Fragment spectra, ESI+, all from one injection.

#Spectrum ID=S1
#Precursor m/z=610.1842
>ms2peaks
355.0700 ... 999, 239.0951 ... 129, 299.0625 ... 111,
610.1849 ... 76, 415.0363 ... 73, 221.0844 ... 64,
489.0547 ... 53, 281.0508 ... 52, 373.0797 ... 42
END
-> Reads as siloxane background ion. Eluted at 2.0 min. Energy setting: 23.

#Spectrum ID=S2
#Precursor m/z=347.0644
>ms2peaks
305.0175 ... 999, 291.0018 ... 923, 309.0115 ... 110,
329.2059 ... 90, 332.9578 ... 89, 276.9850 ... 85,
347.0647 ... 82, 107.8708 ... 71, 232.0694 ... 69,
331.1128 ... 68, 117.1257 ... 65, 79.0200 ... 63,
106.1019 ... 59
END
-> Precursor loses C3H6 to 305.0175, C4H8 to 291.0018. Formula: undetermined. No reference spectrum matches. Eluted at 2.0 min. Energy setting: 23.

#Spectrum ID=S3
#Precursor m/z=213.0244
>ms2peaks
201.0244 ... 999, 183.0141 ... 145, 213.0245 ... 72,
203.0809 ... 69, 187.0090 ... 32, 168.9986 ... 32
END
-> Precursor loses CH2O to 183.0141. Ranked ion formulas (unconfirmed): C6H13O4S2+ (81% of fragment height); C9H10ClN2S+ (53% of fragment height). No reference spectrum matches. Eluted at 2.0 min. Energy setting: 23.

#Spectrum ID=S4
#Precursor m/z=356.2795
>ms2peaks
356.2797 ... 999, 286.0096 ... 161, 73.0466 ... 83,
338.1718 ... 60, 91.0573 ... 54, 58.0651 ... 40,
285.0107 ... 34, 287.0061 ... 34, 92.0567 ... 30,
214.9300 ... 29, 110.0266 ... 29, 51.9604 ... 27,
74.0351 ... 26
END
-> Reads as siloxane background ion. Eluted at 2.0 min. Energy setting: 23.

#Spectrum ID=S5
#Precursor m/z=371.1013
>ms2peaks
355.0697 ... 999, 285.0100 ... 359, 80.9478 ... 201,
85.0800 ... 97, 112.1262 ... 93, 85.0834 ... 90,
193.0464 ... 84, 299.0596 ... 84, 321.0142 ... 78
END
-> Reads as siloxane background ion. A better scan would help confirm this. Eluted at 2.0 min. Energy setting: 23.

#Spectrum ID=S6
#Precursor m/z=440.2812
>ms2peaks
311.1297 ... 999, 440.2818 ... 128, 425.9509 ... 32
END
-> Formula: undetermined. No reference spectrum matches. Eluted at 2.0 min. Energy setting: 23.

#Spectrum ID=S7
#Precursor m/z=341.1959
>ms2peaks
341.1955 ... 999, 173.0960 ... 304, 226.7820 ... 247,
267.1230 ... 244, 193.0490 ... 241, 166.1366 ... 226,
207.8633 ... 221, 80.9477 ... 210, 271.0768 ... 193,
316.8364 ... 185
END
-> Ion formula probably C18H29O6+. This ion alone may not settle the call. Eluted at 2.0 min. Energy setting: 23.

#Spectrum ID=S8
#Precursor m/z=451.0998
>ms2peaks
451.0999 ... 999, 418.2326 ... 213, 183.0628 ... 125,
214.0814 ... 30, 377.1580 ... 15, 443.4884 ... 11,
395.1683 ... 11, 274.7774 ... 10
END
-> Ion formula probably C22H20NaO9+. This ion alone may not settle the call. The spectrum may be mixed. Eluted at 2.0 min. Energy setting: 23.

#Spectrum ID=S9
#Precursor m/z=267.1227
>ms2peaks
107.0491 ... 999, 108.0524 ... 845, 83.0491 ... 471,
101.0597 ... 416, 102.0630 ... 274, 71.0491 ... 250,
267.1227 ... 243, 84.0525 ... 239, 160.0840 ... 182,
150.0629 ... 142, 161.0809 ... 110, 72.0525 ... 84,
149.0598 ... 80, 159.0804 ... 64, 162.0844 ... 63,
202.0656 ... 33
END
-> Ion formula probably C14H19O5+. Eluted at 2.1 min. Energy setting: 23.
Peaks: 71.0491 C4H7O+ (C10H12O4 lost) | 83.0491 C5H7O+ (C9H12O4 lost) | 101.0597 C5H9O2+ (C9H10O3 lost) | 107.0491 C7H7O+ (C7H12O4 lost) | 149.0598 C9H9O2+ (C5H10O3 lost) | 159.0804 C11H11O+ (C3H8O4 lost) | 161.0809 C7H13O4+ (C7H6O lost) | 267.1227 C14H19O5+ precursor
Chance of each structure for C14H18O5 [M+H]+: 7% COC1CC(O)C2OC(c3ccccc3)OCC2O1 | 6% Methyl 4,6-O-benzylidene-3-deoxy-a-glucopyranoside, COC1OC2COC(c3ccccc3)OC2CC1O | 87% not listed

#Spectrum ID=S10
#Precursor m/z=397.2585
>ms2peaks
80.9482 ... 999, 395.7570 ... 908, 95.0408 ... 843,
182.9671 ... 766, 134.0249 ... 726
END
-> Ion formula probably C22H37O6+. A better scan would help confirm this. Some main peaks are unassigned, so the spectrum may be mixed. Eluted at 2.1 min. Energy setting: 23.

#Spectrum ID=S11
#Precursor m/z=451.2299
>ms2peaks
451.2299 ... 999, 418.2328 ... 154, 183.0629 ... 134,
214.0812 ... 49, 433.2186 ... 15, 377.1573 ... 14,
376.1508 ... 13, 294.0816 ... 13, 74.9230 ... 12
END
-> Ion formula probably C22H36NaO8+. The spectrum may be mixed. Eluted at 2.1 min. Energy setting: 23.
Peaks: 183.0629 C7H12NaO4+ | 377.1573 C18H26NaO7+ (C4H10O lost) | 433.2186 C22H34NaO7+ (H2O lost) | 451.2299 C22H36NaO8+ precursor

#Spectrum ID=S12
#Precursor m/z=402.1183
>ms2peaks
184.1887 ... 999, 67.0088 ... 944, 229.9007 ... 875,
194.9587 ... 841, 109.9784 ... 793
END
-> Ion formula probably C20H20NO8+. This ion alone may not settle the call. Some main peaks are unassigned, so the spectrum may be mixed. Eluted at 2.1 min. Energy setting: 23.

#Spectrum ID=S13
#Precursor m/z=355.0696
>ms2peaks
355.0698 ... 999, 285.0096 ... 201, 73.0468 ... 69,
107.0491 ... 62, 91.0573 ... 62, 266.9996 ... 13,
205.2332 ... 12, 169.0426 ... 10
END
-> Reads as siloxane background ion. Eluted at 2.1 min. Energy setting: 23.

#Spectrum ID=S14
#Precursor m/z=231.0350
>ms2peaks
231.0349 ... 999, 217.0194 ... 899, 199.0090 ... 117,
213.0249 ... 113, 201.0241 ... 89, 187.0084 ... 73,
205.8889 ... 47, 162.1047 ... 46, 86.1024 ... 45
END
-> Reads as metal adduct ion. Eluted at 2.1 min. Energy setting: 23.

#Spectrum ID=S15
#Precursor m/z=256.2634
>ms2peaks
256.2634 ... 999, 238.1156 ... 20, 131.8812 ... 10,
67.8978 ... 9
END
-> Ion formula probably C16H34NO+. Eluted at 2.1 min. Energy setting: 23.

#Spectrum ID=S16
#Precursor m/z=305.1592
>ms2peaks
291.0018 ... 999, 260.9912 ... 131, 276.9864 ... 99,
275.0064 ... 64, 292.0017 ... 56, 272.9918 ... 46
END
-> Ion formula probably C14H25O7+. This ion alone may not settle the call. Some main peaks are unassigned, so the spectrum may be mixed. The spectrum may be mixed. Eluted at 2.1 min. Energy setting: 23.

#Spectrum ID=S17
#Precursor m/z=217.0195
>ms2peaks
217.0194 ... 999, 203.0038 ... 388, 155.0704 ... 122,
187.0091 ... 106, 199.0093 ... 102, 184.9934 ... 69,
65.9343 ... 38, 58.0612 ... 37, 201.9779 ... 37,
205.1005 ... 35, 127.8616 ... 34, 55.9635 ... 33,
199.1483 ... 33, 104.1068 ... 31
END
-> Precursor loses H2O to 199.0093, CH2O to 187.0091, CH4O to 184.9934. Formula: undetermined. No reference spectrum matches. Eluted at 2.1 min. Energy setting: 23.

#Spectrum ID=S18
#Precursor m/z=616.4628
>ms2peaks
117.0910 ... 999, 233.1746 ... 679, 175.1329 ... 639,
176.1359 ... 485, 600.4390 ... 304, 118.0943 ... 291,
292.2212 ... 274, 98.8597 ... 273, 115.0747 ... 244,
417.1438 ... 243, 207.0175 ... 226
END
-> [M+NH4]+ of C30H62O11; probably PPG (10), CC(O)COC(C)COC(C)COC(C)COC(C)COC(C)COC(C)COC(C)COC(C)COC(C)CO or a near isomer. Likely class: Organooxygen compounds. A better scan would help confirm this. Eluted at 2.1 min. Energy setting: 23.
Peaks: 115.0747 C6H11O2+ | 117.0910 C6H13O2+ | 175.1329 C9H19O3+ | 233.1746 C12H25O4+
Chance of each structure for C30H62O11 [M+NH4]+: 43% PPG (10), CC(O)COC(C)COC(C)COC(C)COC(C)COC(C)COC(C)COC(C)COC(C)COC(C)CO | 9% CC(O)COC(C)COC(C)COC(C)COC(C)COCC(C)OCC(C)OCC(C)OCC(C)OCC(C)O | 48% not listed

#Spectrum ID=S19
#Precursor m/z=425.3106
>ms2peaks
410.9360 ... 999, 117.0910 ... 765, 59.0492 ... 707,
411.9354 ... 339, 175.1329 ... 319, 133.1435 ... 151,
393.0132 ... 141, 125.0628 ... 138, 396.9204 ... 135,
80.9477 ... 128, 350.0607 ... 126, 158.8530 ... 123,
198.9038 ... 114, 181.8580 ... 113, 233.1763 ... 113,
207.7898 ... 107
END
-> The ion is C21H45O8+. Eluted at 2.1 min. Energy setting: 23.

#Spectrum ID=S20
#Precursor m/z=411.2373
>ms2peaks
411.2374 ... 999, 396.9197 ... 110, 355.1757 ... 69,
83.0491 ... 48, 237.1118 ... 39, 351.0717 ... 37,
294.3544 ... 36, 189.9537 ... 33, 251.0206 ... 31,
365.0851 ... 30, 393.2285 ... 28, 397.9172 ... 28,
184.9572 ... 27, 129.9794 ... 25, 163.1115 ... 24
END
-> Precursor loses C4H8 to 355.1757. Formula: undetermined. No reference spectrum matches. Eluted at 2.2 min. Energy setting: 23.

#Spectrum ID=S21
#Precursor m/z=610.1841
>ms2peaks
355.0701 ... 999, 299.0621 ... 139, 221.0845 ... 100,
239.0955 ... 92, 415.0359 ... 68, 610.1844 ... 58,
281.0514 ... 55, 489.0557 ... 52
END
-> Reads as siloxane background ion. Eluted at 2.2 min. Energy setting: 23.

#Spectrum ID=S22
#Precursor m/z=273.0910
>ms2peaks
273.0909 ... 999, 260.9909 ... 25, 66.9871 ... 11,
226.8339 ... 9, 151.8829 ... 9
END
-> Ion formula probably C19H13O2+. A better scan would help confirm this. Eluted at 2.2 min. Energy setting: 23.

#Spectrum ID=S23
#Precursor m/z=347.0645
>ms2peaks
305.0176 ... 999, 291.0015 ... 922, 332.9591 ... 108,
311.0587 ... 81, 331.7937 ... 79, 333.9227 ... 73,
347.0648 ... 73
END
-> Precursor loses C3H6 to 305.0176, C4H8 to 291.0015. Ranked ion formulas (unconfirmed): C18H20BrO2+ (63% of fragment height). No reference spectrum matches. Eluted at 2.2 min. Energy setting: 23.

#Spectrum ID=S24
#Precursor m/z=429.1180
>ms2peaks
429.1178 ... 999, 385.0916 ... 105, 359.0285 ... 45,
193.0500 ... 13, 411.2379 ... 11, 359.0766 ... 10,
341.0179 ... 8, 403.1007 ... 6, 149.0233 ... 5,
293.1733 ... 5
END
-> Reads as siloxane background ion. A better scan would help confirm this. Eluted at 2.2 min. Energy setting: 23.

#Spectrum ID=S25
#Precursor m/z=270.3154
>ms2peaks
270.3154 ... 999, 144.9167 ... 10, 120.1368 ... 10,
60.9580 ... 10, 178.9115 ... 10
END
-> Ion formula probably C18H40N+. Eluted at 2.2 min. Energy setting: 23.

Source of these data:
Sample origin: Homo sapiens
MS platform: Thermo Orbitrap Exploris 240
Sample: strain: HFF-hTERT fibroblasts; material: cultured fibroblast cells; treatment: mock infection; time: 24 hours post infection; infection status: Uninfected; chromatography: Reversed phase; Phenomenex Kinetex C18 (100 x 2.1mm,2.6um)
Dataset: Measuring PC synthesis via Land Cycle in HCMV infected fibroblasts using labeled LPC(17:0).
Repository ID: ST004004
